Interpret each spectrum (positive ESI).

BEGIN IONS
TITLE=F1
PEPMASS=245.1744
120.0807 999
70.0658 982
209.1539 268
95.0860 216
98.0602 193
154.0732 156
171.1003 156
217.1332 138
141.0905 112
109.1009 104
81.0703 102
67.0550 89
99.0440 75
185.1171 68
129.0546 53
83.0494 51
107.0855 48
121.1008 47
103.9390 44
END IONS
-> Mass differences fit 2 H2O to 209.1539. Fragments with one fitting formula: 120.0807 C8H10N+, 109.1009 C8H13+, 95.0860 C7H11+, 83.0494 C5H7O+, 81.0703 C6H9+, 70.0658 C4H8N+, 67.0550 C5H7+. Often a marker: 120.0807 (phenylalanine immonium), 70.0658 (proline immonium); isomers are possible. Elutes at 2748 s.

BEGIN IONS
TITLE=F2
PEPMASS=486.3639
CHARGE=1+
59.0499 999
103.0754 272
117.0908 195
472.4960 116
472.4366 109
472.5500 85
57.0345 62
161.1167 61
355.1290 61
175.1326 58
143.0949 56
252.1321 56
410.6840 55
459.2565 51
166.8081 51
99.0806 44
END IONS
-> Ion C23H52NO9+, likely [M+NH4]+ of C23H48O9; structure open. Class: Organooxygen compounds. This scan alone may not settle the call. Elutes at 2748 s.
Ranked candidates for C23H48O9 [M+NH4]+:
  0.08 CC(O)COC(C)COC(C)COC(C)COC(C)COC(C)COC(C)COCCO (in silico)
  0.03 CC(CO)OCC(C)OCC(C)OCC(C)OCC(C)OCC(C)OCC(C)OCCO (in silico)
  0.89 other
Peaks:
  59.0499 C3H7O+
  99.0806 C6H11O+
  103.0754 C5H11O2+
  117.0908 C6H13O2+
  161.1167 C8H17O3+
  175.1326 C9H19O3+

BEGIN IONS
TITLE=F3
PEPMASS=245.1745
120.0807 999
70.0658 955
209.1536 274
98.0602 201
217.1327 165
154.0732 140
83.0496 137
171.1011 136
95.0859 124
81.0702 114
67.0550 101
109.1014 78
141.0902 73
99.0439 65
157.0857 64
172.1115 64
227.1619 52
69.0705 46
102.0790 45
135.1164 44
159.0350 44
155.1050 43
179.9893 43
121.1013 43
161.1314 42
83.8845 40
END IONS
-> Mass differences fit 2 H2O to 209.1536. Fragments with one fitting formula: 172.1115 C12H14N+, 120.0807 C8H10N+, 109.1014 C8H13+, 95.0859 C7H11+, 83.0496 C5H7O+, 81.0702 C6H9+, 70.0658 C4H8N+, 67.0550 C5H7+. Often a marker: 120.0807 (phenylalanine immonium), 70.0658 (proline immonium); isomers are possible. Elutes at 2749 s.

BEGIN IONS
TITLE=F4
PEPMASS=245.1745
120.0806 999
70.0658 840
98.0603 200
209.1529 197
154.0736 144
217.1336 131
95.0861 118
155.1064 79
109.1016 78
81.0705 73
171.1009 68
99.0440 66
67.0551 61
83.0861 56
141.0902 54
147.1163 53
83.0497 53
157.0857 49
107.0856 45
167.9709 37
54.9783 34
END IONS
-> Mass differences fit 2 H2O to 209.1529. Fragments with one fitting formula: 120.0806 C8H10N+, 109.1016 C8H13+, 95.0861 C7H11+, 83.0861 C6H11+, 83.0497 C5H7O+, 81.0705 C6H9+, 70.0658 C4H8N+, 67.0551 C5H7+. Often a marker: 120.0806 (phenylalanine immonium), 70.0658 (proline immonium); isomers are possible. Elutes at 2751 s.

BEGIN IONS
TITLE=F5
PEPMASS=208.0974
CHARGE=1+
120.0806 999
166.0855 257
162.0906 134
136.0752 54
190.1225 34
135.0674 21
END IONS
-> Tentatively N-acetylphenylalanine, CC(=O)NC(Cc1ccccc1)C(=O)O (C11H13NO3, [M+H]+). Elutes at 2751 s.
Ranked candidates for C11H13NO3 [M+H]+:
  0.61 N-acetylphenylalanine, CC(=O)NC(Cc1ccccc1)C(=O)O
  0.39 other
Peaks:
  120.0806 C8H10N+ (C3H4O3 lost)
  136.0752 C8H10NO+ (C3H4O2 lost)
  162.0906 C10H12NO+ (CH2O2 lost)
  166.0855 C9H12NO2+ (C2H2O lost)

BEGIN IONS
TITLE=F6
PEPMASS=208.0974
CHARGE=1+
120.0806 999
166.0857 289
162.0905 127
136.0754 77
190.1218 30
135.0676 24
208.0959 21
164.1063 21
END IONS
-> Tentatively N-acetylphenylalanine, CC(=O)NC(Cc1ccccc1)C(=O)O (C11H13NO3, [M+H]+). Elutes at 2752 s.
Ranked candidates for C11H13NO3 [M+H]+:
  0.61 N-acetylphenylalanine, CC(=O)NC(Cc1ccccc1)C(=O)O
  0.39 other
Peaks:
  120.0806 C8H10N+ (C3H4O3 lost)
  136.0754 C8H10NO+ (C3H4O2 lost)
  162.0905 C10H12NO+ (CH2O2 lost)
  166.0857 C9H12NO2+ (C2H2O lost)
  208.0959 precursor

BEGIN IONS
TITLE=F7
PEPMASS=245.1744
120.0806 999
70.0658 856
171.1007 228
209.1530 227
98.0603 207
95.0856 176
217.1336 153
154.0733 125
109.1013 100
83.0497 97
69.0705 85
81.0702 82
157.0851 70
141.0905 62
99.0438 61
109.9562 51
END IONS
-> Mass differences fit 2 H2O to 209.1530. Fragments with one fitting formula: 120.0806 C8H10N+, 109.1013 C8H13+, 95.0856 C7H11+, 83.0497 C5H7O+, 81.0702 C6H9+, 70.0658 C4H8N+, 69.0705 C5H9+. Often a marker: 120.0806 (phenylalanine immonium), 70.0658 (proline immonium); isomers are possible. Elutes at 2752 s.

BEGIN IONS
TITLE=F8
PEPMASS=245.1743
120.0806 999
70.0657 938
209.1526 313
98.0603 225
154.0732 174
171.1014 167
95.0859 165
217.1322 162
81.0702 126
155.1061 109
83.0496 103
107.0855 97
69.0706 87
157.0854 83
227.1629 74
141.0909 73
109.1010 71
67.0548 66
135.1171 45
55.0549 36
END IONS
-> Mass differences fit 2 H2O to 209.1526. Fragments with one fitting formula: 120.0806 C8H10N+, 109.1010 C8H13+, 95.0859 C7H11+, 83.0496 C5H7O+, 81.0702 C6H9+, 70.0657 C4H8N+, 69.0706 C5H9+, 67.0548 C5H7+. Often a marker: 120.0806 (phenylalanine immonium), 70.0657 (proline immonium); isomers are possible. Elutes at 2753 s.

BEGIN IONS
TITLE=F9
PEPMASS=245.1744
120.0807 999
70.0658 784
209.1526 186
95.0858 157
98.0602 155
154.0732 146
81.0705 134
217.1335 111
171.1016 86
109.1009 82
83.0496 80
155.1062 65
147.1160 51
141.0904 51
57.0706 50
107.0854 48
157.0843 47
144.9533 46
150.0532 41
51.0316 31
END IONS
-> Mass differences fit 2 H2O to 209.1526. Fragments with one fitting formula: 171.1016 C9H15O3+, 120.0807 C8H10N+, 109.1009 C8H13+, 95.0858 C7H11+, 83.0496 C5H7O+, 81.0705 C6H9+, 70.0658 C4H8N+. Often a marker: 120.0807 (phenylalanine immonium), 70.0658 (proline immonium); isomers are possible. Elutes at 2755 s.

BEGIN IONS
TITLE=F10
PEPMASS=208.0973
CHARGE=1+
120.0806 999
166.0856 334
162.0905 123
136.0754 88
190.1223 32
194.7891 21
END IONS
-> Tentatively N-acetylphenylalanine, CC(=O)NC(Cc1ccccc1)C(=O)O (C11H13NO3, [M+H]+). Elutes at 2755 s.
Ranked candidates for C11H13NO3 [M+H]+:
  0.61 N-acetylphenylalanine, CC(=O)NC(Cc1ccccc1)C(=O)O
  0.39 other
Peaks:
  120.0806 C8H10N+ (C3H4O3 lost)
  136.0754 C8H10NO+ (C3H4O2 lost)
  162.0905 C10H12NO+ (CH2O2 lost)
  166.0856 C9H12NO2+ (C2H2O lost)

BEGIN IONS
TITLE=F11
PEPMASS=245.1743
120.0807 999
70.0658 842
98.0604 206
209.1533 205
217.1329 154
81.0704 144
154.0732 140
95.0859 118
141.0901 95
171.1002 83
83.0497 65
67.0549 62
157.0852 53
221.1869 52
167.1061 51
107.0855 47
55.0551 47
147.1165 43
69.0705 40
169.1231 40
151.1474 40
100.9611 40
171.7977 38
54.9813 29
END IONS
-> Mass differences fit 2 H2O to 209.1533. Fragments with one fitting formula: 120.0807 C8H10N+, 95.0859 C7H11+, 83.0497 C5H7O+, 81.0704 C6H9+, 70.0658 C4H8N+, 67.0549 C5H7+. Often a marker: 120.0807 (phenylalanine immonium), 70.0658 (proline immonium); isomers are possible. Elutes at 2756 s.

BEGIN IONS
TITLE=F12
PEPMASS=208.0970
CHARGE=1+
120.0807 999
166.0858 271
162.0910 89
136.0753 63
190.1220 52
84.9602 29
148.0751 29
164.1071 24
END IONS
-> Tentatively N-acetylphenylalanine, CC(=O)NC(Cc1ccccc1)C(=O)O (C11H13NO3, [M+H]+). Class: Carboxylic acids and derivatives. Elutes at 2758 s.
Ranked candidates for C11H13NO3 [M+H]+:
  0.61 N-acetylphenylalanine, CC(=O)NC(Cc1ccccc1)C(=O)O
  0.39 other
Peaks:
  120.0807 C8H10N+ (C3H4O3 lost)
  136.0753 C8H10NO+ (C3H4O2 lost)
  162.0910 C10H12NO+ (CH2O2 lost)
  166.0858 C9H12NO2+ (C2H2O lost)

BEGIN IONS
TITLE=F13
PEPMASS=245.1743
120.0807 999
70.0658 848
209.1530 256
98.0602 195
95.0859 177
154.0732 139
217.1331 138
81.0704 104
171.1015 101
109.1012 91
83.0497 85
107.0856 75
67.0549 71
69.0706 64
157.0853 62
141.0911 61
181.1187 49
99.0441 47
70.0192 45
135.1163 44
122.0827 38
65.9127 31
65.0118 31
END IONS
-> Mass differences fit 2 H2O to 209.1530. Fragments with one fitting formula: 141.0911 C8H13O2+, 120.0807 C8H10N+, 109.1012 C8H13+, 95.0859 C7H11+, 83.0497 C5H7O+, 81.0704 C6H9+, 70.0658 C4H8N+, 69.0706 C5H9+, 67.0549 C5H7+. Often a marker: 120.0807 (phenylalanine immonium), 70.0658 (proline immonium); isomers are possible. Elutes at 2758 s.

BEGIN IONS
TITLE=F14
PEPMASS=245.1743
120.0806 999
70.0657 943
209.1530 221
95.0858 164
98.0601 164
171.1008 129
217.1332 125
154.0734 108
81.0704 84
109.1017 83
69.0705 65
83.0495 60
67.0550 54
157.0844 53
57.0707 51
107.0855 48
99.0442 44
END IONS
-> Mass differences fit 2 H2O to 209.1530. Fragments with one fitting formula: 120.0806 C8H10N+, 109.1017 C8H13+, 95.0858 C7H11+, 83.0495 C5H7O+, 81.0704 C6H9+, 70.0657 C4H8N+, 69.0705 C5H9+, 67.0550 C5H7+, 57.0707 C4H9+. Often a marker: 120.0806 (phenylalanine immonium), 70.0657 (proline immonium); isomers are possible. Elutes at 2759 s.

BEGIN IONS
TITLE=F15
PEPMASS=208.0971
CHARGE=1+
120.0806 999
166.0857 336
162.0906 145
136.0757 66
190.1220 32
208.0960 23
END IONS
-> Tentatively N-acetylphenylalanine, CC(=O)NC(Cc1ccccc1)C(=O)O (C11H13NO3, [M+H]+). Elutes at 2759 s.
Ranked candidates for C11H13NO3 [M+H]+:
  0.61 N-acetylphenylalanine, CC(=O)NC(Cc1ccccc1)C(=O)O
  0.39 other
Peaks:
  120.0806 C8H10N+ (C3H4O3 lost)
  136.0757 C8H10NO+ (C3H4O2 lost)
  162.0906 C10H12NO+ (CH2O2 lost)
  166.0857 C9H12NO2+ (C2H2O lost)
  208.0960 precursor

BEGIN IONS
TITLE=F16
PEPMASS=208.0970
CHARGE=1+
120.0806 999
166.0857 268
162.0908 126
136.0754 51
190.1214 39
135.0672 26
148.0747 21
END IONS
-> Tentatively N-acetylphenylalanine, CC(=O)NC(Cc1ccccc1)C(=O)O (C11H13NO3, [M+H]+). Elutes at 2760 s.
Ranked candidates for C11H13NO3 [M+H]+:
  0.61 N-acetylphenylalanine, CC(=O)NC(Cc1ccccc1)C(=O)O
  0.39 other
Peaks:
  120.0806 C8H10N+ (C3H4O3 lost)
  136.0754 C8H10NO+ (C3H4O2 lost)
  162.0908 C10H12NO+ (CH2O2 lost)
  166.0857 C9H12NO2+ (C2H2O lost)

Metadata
Source: Streptomyces coelicolor
Mass spectrometer: Diones UltiMate 3000
Preparation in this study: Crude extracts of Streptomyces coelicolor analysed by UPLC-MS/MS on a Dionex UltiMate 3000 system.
Data set: Streptomyces data August 2019
